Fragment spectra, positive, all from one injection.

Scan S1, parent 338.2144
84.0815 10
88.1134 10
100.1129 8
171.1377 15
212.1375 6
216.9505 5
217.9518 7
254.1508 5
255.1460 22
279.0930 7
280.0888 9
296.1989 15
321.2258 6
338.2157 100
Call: By mass alone: 100.1129 C6H14N+, 84.0815 C5H10N+. Commonly read as 84.0815 (lysine or pipecolate immonium), though other structures fit. Observed at 19.5 min.

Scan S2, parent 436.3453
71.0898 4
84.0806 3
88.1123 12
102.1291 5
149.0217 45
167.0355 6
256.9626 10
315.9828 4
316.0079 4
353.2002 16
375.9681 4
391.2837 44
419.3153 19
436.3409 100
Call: By mass alone: 102.1291 C6H16N+, 88.1123 C5H14N+, 84.0806 C5H10N+. Observed at 19.5 min.

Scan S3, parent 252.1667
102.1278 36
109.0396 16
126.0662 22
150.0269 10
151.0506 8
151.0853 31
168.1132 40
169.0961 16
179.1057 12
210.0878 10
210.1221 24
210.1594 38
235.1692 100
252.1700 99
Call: By mass alone: 102.1278 C6H16N+. Observed at 20.0 min.

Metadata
Species: Rattus norvegicus
Method: RP LC-QTOF
Material: plasma
Dataset: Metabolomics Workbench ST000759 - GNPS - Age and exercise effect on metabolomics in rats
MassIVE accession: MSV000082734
